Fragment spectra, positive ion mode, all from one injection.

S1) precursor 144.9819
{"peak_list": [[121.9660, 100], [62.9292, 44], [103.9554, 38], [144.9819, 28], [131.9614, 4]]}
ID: Reads as inorganic or metal-containing ion. (p = 0.80). RT = 4.6 min

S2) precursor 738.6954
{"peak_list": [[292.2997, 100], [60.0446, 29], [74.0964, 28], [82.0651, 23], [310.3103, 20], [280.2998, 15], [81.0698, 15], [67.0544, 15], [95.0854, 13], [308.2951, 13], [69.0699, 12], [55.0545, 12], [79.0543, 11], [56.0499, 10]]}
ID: A weak lead: Cer 46:1;O4, C46H91NO5, [M+H]+. (p = 0.62). RT = 4.7 min.
Peak formulas, by exact mass: 55.0545 = C4H7+; 56.0499 = C3H6N+; 60.0446 = C2H6NO+; 67.0544 = C5H7+; 69.0699 = C5H9+; 74.0964 = C4H12N+; 79.0543 = C6H7+; 81.0698 = C6H9+; 82.0651 = C5H8N+; 95.0854 = C7H11+; 280.2998 = C19H38N+; 292.2997 = C20H38N+; 308.2951 = C20H38NO+; 310.3103 = C20H40NO+

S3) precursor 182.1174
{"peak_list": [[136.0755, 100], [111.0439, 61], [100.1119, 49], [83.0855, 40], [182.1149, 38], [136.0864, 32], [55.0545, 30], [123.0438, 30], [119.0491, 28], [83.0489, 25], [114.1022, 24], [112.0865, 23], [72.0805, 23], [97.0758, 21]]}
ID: Tentative composition C10H16NO2+. This spectrum alone may not be enough to confirm it. (p = 0.81). RT = 4.8 min.
Structure candidates for C10H15NO2 [M+H]+, most likely first: 0.28 Etilefrine, CCNCC(O)c1cccc(O)c1; 0.72 not listed
Peak formulas, by exact mass: 55.0545 = C4H7+; 72.0805 = C4H10N+; 83.0489 = C5H7O+; 83.0855 = C6H11+; 100.1119 = C6H14N+; 111.0439 = C6H7O2+; 119.0491 = C8H7O+; 123.0438 = C7H7O2+; 136.0755 = C8H10NO+

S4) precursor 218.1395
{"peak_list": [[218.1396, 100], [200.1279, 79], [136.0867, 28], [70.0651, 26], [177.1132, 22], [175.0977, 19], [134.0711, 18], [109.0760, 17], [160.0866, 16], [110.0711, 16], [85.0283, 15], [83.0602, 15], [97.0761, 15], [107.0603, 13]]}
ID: Ion C11H16N5+, likely [M+H]+ of C11H15N5; structure open. This scan alone may not settle the call. (p = 0.79). RT = 4.9 min.
Peak formulas, by exact mass: 70.0651 = C4H8N+; 83.0602 = C4H7N2+; 97.0761 = C5H9N2+; 107.0603 = C6H7N2+; 109.0760 = C6H9N2+; 110.0711 = C5H8N3+; 134.0711 = C7H8N3+; 136.0867 = C7H10N3+; 160.0866 = C9H10N3+; 175.0977 = C9H11N4+; 218.1396 = C11H16N5+ (precursor)

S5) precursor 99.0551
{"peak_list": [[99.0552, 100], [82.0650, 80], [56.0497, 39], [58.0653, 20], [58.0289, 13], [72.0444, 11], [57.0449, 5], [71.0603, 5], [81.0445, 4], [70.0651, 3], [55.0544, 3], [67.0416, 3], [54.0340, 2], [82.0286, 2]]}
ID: Ion C4H7N2O+, likely [M+H]+ of C4H6N2O; structure open. RT = 5.0 min

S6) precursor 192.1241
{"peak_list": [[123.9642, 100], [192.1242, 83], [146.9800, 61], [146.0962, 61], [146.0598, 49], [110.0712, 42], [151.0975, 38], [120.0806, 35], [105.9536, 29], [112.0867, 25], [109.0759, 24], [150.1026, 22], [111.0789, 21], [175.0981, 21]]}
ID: Tentative composition C9H14N5+. RT = 4.6 min

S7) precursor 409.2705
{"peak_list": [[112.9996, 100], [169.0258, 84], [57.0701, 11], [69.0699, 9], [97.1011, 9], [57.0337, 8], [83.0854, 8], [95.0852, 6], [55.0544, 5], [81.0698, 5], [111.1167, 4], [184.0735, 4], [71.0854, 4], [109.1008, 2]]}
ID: Ion C20H42O6P+, likely [M+H]+ of C20H41O6P; structure open. (p = 0.90). RT = 4.9 min.
Structure candidates for C20H41O6P [M+H]+, most likely first: 0.19 CCCCCCCCCCCCCCCC1OCC(COP(=O)(O)OC)O1 (in silico); 0.81 not listed
Peak formulas, by exact mass: 55.0544 = C4H7+; 57.0337 = C3H5O+; 57.0701 = C4H9+; 69.0699 = C5H9+; 81.0698 = C6H9+; 83.0854 = C6H11+; 95.0852 = C7H11+; 97.1011 = C7H13+; 111.1167 = C8H15+; 112.9996 = CH6O4P+; 169.0258 = C4H10O5P+

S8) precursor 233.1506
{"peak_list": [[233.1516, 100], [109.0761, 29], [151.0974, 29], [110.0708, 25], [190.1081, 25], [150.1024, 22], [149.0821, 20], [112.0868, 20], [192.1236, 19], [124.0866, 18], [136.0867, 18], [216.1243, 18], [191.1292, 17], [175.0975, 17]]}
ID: The ion is C11H17N6+. This scan alone may not settle the call. (p = 0.91). RT = 5.0 min.
Peak formulas, by exact mass: 109.0761 = C6H9N2+; 110.0708 = C5H8N3+; 112.0868 = C5H10N3+; 124.0866 = C6H10N3+; 136.0867 = C7H10N3+; 149.0821 = C7H9N4+; 150.1024 = C8H12N3+; 151.0974 = C7H11N4+; 175.0975 = C9H11N4+; 190.1081 = C9H12N5+; 191.1292 = C10H15N4+; 192.1236 = C9H14N5+; 216.1243 = C11H14N5+; 233.1516 = C11H17N6+ (precursor)

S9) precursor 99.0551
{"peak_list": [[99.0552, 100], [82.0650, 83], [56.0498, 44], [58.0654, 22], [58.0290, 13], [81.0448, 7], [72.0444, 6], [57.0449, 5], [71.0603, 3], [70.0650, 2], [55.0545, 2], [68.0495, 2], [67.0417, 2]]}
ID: Ion C4H7N2O+, likely [M+H]+ of C4H6N2O; structure open. RT = 4.3 min

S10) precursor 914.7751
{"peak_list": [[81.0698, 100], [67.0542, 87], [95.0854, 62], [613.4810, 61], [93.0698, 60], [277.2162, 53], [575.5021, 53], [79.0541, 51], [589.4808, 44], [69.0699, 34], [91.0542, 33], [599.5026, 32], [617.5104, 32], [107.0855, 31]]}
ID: Tentative composition C57H104NO7+. (p = 0.58). RT = 4.9 min.
Peak formulas, by exact mass: 67.0542 = C5H7+; 69.0699 = C5H9+; 79.0541 = C6H7+; 81.0698 = C6H9+; 91.0542 = C7H7+; 93.0698 = C7H9+; 95.0854 = C7H11+; 107.0855 = C8H11+; 277.2162 = C18H29O2+; 575.5021 = C37H67O4+; 589.4808 = C37H65O5+; 599.5026 = C39H67O4+; 613.4810 = C39H65O5+

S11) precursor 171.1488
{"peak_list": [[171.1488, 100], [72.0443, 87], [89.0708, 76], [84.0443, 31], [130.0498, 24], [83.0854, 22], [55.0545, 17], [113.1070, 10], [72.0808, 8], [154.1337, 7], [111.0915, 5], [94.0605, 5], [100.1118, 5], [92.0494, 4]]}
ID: Ion C9H19N2O+, likely [M+H]+ of C9H18N2O; structure open. (p = 0.79). RT = 4.7 min.
Peak formulas, by exact mass: 55.0545 = C4H7+; 72.0443 = C3H6NO+; 72.0808 = C4H10N+; 83.0854 = C6H11+; 84.0443 = C4H6NO+; 89.0708 = C3H9N2O+; 92.0494 = C6H6N+; 100.1118 = C6H14N+; 111.0915 = C6H11N2+; 113.1070 = C6H13N2+; 171.1488 = C9H19N2O+ (precursor)

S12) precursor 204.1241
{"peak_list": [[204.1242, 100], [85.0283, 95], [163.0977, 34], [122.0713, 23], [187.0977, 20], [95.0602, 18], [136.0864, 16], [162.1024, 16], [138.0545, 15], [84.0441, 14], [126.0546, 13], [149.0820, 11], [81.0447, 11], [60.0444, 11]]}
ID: Tentative composition C10H14N5+. (p = 0.66). RT = 4.7 min.
Peak formulas, by exact mass: 81.0447 = C4H5N2+; 95.0602 = C5H7N2+; 122.0713 = C6H8N3+; 136.0864 = C7H10N3+; 149.0820 = C7H9N4+; 162.1024 = C9H12N3+; 163.0977 = C8H11N4+; 187.0977 = C10H11N4+; 204.1242 = C10H14N5+ (precursor)

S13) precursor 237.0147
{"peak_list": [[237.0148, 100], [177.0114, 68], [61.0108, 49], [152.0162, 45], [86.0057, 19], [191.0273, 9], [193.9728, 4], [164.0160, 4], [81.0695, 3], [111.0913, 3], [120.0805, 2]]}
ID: [M+H]+ of C10H8N2OS2; best candidate, uncertain: 2-(4,5-dihydro-1,3-thiazol-2-yl)-1,3-benzothiazol-6-ol, Oc1ccc2nc(C3=NCCS3)sc2c1. Class: Benzothiazoles. (p = 0.54). RT = 5.0 min.
Structure candidates for C10H8N2OS2 [M+H]+, most likely first: 0.54 2-(4,5-dihydro-1,3-thiazol-2-yl)-1,3-benzothiazol-6-ol, Oc1ccc2nc(C3=NCCS3)sc2c1; 0.46 not listed
Peak formulas, by exact mass: 61.0108 = C2H5S+; 86.0057 = C3H4NS+; 152.0162 = C7H6NOS+; 164.0160 = C8H6NOS+; 177.0114 = C8H5N2OS+; 191.0273 = C9H7N2OS+; 237.0148 = C10H9N2OS2+ (precursor)

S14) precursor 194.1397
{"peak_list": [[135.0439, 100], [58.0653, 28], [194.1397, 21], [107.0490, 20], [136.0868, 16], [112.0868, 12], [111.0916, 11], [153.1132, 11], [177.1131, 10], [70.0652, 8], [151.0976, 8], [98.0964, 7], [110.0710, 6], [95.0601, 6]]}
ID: Tentative composition C9H16N5+. RT = 4.5 min

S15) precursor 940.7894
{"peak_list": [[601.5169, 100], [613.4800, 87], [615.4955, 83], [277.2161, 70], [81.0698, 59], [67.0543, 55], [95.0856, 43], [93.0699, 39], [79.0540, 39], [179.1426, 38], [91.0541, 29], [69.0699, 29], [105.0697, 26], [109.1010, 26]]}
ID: Tentative composition C59H106NO7+. (p = 0.55). RT = 4.9 min.
Peak formulas, by exact mass: 67.0543 = C5H7+; 69.0699 = C5H9+; 79.0540 = C6H7+; 81.0698 = C6H9+; 91.0541 = C7H7+; 93.0699 = C7H9+; 95.0856 = C7H11+; 105.0697 = C8H9+; 109.1010 = C8H13+; 179.1426 = C12H19O+; 277.2161 = C18H29O2+; 601.5169 = C39H69O4+; 613.4800 = C39H65O5+; 615.4955 = C39H67O5+

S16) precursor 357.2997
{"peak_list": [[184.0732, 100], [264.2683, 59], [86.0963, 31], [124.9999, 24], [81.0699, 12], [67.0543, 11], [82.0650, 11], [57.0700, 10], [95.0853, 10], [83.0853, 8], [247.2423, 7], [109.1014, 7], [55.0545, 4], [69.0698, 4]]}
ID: By mass alone: 109.1014 C8H13+, 95.0853 C7H11+, 86.0963 C5H12N+, 83.0853 C6H11+, 82.0650 C5H8N+, 81.0699 C6H9+, 67.0543 C5H7+, 57.0700 C4H9+. RT = 4.9 min

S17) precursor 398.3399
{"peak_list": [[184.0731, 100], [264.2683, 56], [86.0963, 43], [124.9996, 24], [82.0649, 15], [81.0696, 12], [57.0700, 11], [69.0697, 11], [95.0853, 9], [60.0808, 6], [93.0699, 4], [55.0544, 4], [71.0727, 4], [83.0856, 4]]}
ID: By mass alone: 95.0853 C7H11+, 86.0963 C5H12N+, 82.0649 C5H8N+, 81.0696 C6H9+, 69.0697 C5H9+, 60.0808 C3H10N+, 57.0700 C4H9+. RT = 4.6 min

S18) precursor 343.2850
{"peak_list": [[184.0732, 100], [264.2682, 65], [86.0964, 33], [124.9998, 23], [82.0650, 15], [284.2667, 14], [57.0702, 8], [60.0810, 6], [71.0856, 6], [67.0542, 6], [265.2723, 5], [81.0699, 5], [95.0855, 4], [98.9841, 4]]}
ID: By mass alone: 86.0964 C5H12N+, 82.0650 C5H8N+, 71.0856 C5H11+, 67.0542 C5H7+, 60.0810 C3H10N+, 57.0702 C4H9+. RT = 4.5 min

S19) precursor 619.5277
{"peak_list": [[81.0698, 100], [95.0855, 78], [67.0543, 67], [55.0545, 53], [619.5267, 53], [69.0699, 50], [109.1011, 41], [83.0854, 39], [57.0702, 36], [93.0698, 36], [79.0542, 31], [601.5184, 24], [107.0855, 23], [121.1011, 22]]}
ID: Ion C39H71O5+, likely [M+H]+ of C39H70O5; structure open. (p = 0.81). RT = 4.4 min.
Peak formulas, by exact mass: 55.0545 = C4H7+; 57.0702 = C4H9+; 67.0543 = C5H7+; 69.0699 = C5H9+; 79.0542 = C6H7+; 81.0698 = C6H9+; 83.0854 = C6H11+; 93.0698 = C7H9+; 95.0855 = C7H11+; 107.0855 = C8H11+; 109.1011 = C8H13+; 121.1011 = C9H13+; 601.5184 = C39H69O4+; 619.5267 = C39H71O5+ (precursor)

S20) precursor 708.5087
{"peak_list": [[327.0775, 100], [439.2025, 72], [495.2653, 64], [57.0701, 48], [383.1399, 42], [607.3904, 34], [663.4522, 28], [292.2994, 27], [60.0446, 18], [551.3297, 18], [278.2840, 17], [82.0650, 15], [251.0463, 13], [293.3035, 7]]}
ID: Losses from the precursor: C2H7N to 663.4522. By mass alone: 82.0650 C5H8N+, 60.0446 C2H6NO+, 57.0701 C4H9+. Candidate ion formulas, none certain: C46H66N3O3+, score 0.13. RT = 4.6 min

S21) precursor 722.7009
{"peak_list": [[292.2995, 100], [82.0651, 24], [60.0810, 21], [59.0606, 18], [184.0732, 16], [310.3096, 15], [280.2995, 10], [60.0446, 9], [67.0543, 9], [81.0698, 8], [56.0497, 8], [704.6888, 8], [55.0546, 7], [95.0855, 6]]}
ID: Ion C46H92NO4+, likely [M+H]+ of C46H91NO4; structure open. (p = 0.89). RT = 4.7 min.
Peak formulas, by exact mass: 55.0546 = C4H7+; 56.0497 = C3H6N+; 60.0446 = C2H6NO+; 60.0810 = C3H10N+; 67.0543 = C5H7+; 81.0698 = C6H9+; 82.0651 = C5H8N+; 95.0855 = C7H11+; 280.2995 = C19H38N+; 292.2995 = C20H38N+; 310.3096 = C20H40NO+; 704.6888 = C46H90NO3+

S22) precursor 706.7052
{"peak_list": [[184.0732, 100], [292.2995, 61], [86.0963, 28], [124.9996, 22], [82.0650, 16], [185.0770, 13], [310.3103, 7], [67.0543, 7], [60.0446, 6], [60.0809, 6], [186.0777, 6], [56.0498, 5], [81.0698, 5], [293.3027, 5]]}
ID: By mass alone: 86.0963 C5H12N+, 82.0650 C5H8N+, 81.0698 C6H9+, 67.0543 C5H7+, 60.0809 C3H10N+, 60.0446 C2H6NO+, 56.0498 C3H6N+. RT = 4.5 min

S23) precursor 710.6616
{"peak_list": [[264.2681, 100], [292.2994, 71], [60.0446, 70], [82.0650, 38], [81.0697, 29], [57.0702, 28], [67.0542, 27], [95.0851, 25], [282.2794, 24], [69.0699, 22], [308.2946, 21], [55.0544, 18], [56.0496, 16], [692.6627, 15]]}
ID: A weak lead: Cer 44:1;O4, C44H87NO5, [M+H]+. (p = 0.70). RT = 4.6 min.
Peak formulas, by exact mass: 55.0544 = C4H7+; 56.0496 = C3H6N+; 57.0702 = C4H9+; 60.0446 = C2H6NO+; 67.0542 = C5H7+; 69.0699 = C5H9+; 81.0697 = C6H9+; 82.0650 = C5H8N+; 95.0851 = C7H11+; 264.2681 = C18H34N+; 282.2794 = C18H36NO+; 292.2994 = C20H38N+; 308.2946 = C20H38NO+

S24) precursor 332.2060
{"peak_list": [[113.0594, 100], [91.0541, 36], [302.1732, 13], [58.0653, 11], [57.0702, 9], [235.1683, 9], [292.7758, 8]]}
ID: Tentative composition C16H30NO6+. This scan alone may not settle the call. (p = 0.71). RT = 4.5 min.
Peak formulas, by exact mass: 57.0702 = C4H9+; 58.0653 = C3H8N+; 91.0541 = C7H7+; 113.0594 = C6H9O2+; 235.1683 = C15H23O2+

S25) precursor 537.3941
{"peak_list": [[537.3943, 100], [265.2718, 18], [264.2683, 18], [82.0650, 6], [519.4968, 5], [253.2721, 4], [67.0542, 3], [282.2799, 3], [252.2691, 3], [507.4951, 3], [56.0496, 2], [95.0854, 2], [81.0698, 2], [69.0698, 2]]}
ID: The ion is C36H49N4+. This ion alone may not settle the call. RT = 4.3 min

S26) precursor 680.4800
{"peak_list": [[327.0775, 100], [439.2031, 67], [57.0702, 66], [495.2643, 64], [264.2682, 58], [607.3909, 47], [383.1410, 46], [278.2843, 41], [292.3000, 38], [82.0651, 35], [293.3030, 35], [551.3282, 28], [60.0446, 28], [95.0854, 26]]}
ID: Tentative composition C42H67NO4P+. (p = 0.73). RT = 4.7 min.
Peak formulas, by exact mass: 57.0702 = C4H9+; 95.0854 = C7H11+; 264.2682 = C18H34N+; 278.2843 = C19H36N+; 292.3000 = C20H38N+; 327.0775 = C18H16O4P+; 383.1410 = C22H24O4P+; 439.2031 = C26H32O4P+; 495.2643 = C30H40O4P+; 551.3282 = C34H48O4P+; 607.3909 = C38H56O4P+

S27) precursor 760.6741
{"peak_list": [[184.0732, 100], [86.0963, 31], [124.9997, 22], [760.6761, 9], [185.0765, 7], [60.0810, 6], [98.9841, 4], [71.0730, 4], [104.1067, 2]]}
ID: By mass alone: 86.0963 C5H12N+, 60.0810 C3H10N+. RT = 4.7 min

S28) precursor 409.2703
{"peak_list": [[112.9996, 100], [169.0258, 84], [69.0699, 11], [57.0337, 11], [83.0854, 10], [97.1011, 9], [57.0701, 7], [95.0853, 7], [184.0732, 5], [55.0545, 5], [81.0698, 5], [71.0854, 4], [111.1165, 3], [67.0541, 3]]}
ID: Ion C20H42O6P+, likely [M+H]+ of C20H41O6P; structure open. (p = 0.90). RT = 4.5 min.
Structure candidates for C20H41O6P [M+H]+, most likely first: 0.19 CCCCCCCCCCCCCCCC1OCC(COP(=O)(O)OC)O1 (in silico); 0.81 not listed
Peak formulas, by exact mass: 55.0545 = C4H7+; 57.0337 = C3H5O+; 57.0701 = C4H9+; 69.0699 = C5H9+; 81.0698 = C6H9+; 83.0854 = C6H11+; 95.0853 = C7H11+; 97.1011 = C7H13+; 112.9996 = CH6O4P+; 169.0258 = C4H10O5P+

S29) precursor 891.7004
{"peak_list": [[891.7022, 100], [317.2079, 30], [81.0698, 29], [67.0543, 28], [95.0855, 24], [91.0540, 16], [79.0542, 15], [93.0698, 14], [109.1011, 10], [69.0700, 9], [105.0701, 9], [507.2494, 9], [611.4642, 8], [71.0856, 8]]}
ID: Tentative composition C55H96NaO7+. RT = 4.6 min.
Peak formulas, by exact mass: 67.0543 = C5H7+; 69.0700 = C5H9+; 71.0856 = C5H11+; 79.0542 = C6H7+; 81.0698 = C6H9+; 91.0540 = C7H7+; 93.0698 = C7H9+; 95.0855 = C7H11+; 105.0701 = C8H9+; 109.1011 = C8H13+; 317.2079 = C18H30NaO3+; 891.7022 = C55H96NaO7+ (precursor)

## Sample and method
Sample origin: Mus musculus
Instrument: Q Exactive
This injection: method: C8 reverse phase, positive ESI, Q Exactive Plus, ddMS2; material: stomach tissue; stomach position: middle; health: Chagas disease (infected); time: 89 days
Project: Mice GIMap Stomach Positive
MassIVE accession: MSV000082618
